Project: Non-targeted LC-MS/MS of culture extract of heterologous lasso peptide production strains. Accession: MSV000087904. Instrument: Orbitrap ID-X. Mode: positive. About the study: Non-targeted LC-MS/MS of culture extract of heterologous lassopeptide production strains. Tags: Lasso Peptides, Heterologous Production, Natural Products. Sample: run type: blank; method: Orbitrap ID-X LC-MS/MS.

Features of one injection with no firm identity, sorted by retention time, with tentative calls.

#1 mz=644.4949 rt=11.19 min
dominant (above 70% of base peak) | 89.0596 [C4H9O2+]
major (30-70%) | 133.0859
minor (10-30%) | 90.0630 134.0893 177.1123 [C8H17O4+] 459.2798 [C20H43O11+ loss of C12H27N] 460.2834
trace (below 10%) | 87.0440 [C4H7O2+] 131.0703 178.1158 221.1386
Likely formula C32H66O11 ([M+NH4]+, ion C32H70NO11+).
Ranked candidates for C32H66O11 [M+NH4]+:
  CCCCCCCCCCCCOCCOCCOCCOCCOCCOCCOCCOCCOCCOCCO, p=37%
  CC(C)CC(C)CC(CC(C)C)OCCOCCOCCOCCOCCOCCOCCOCCOCCOCCO, p=6%
  CCCCCCCCCCC(C)OCCOCCOCCOCCOCCOCCOCCOCCOCCOCCO (in silico), p=4%
  something else, p=53%

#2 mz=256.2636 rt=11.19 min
dominant (above 70% of base peak) | 256.2636 [C16H34NO+ (precursor)]
major (30-70%) | 57.0696 [C4H9+ loss of C12H25NO] 88.0753 [C4H10NO+ loss of C12H24] 102.0910 [C5H12NO+ loss of C11H22] 143.9934
minor (10-30%) | 55.0540 [C4H7+] 69.0696 [C5H9+ loss of C11H25NO] 74.0597 [C3H8NO+ loss of C13H26] 111.0133 112.0212 116.1067 [C6H14NO+ loss of C10H20]
trace (below 10%) | 55.0176 60.0442 [C2H6NO+ loss of C14H28] 67.0541 71.0487 [C4H7O+ loss of C12H27N] 71.0852 [C5H11+ loss of C11H23NO] 81.0694 83.0851 [C6H11+ loss of C10H23NO] 85.1010 86.0598 [C4H8NO+ loss of C12H26] 95.0849 [C7H11+ loss of C9H23NO] 97.0646 97.1007 [C7H13+ loss of C9H21NO] 100.0755 114.0910 130.1224 [C7H16NO+ loss of C9H18] 142.9853 144.1381
[M+H]+ of C16H33NO; probably Palmitamide, CCCCCCCCCCCCCCCC(N)=O or a near isomer.
Ranked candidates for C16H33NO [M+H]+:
  Palmitamide, CCCCCCCCCCCCCCCC(N)=O, p=85%
  something else, p=15%

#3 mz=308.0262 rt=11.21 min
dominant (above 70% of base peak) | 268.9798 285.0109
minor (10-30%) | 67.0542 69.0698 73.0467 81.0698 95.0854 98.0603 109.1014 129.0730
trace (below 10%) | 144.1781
Fragments with one fitting formula: 98.0603 C5H8NO+, 95.0854 C7H11+, 81.0698 C6H9+, 69.0698 C5H9+, 67.0542 C5H7+.

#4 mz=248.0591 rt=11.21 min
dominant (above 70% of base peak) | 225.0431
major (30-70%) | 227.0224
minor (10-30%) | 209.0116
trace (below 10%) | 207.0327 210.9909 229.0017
Reads as siloxane background ion.

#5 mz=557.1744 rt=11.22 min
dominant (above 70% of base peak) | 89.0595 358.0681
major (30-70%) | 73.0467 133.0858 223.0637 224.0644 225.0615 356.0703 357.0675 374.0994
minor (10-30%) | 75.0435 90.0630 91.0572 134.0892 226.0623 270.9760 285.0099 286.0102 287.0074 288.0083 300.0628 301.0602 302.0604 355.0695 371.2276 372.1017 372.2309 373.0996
Fragments with one fitting formula: 89.0595 C4H9O2+, 75.0435 C3H7O2+. Commonly read as 89.0595 (polyethylene glycol unit), though other structures fit.

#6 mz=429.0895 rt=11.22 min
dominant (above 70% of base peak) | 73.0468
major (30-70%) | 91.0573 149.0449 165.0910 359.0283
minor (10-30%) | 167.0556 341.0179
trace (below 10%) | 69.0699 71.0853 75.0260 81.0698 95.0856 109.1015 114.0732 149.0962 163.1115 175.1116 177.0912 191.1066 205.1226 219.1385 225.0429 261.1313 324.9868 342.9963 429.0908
Reads as siloxane background ion.

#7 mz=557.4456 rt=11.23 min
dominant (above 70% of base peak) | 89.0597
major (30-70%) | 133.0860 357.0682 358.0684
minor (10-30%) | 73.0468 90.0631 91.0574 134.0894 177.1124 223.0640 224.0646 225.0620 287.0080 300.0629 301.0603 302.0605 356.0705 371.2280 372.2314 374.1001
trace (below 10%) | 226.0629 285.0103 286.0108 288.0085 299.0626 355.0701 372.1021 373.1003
Composition C28H62NO9+; not identified further. What was isolated is the M+1 isotope of that ion.

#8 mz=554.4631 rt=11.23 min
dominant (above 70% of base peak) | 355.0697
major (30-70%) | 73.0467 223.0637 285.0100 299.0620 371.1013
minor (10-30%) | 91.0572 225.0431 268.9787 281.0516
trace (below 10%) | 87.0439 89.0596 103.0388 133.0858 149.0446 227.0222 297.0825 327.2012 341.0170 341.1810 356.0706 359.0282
Fragments with one fitting formula: 103.0388 C4H7O3+, 89.0596 C4H9O2+.
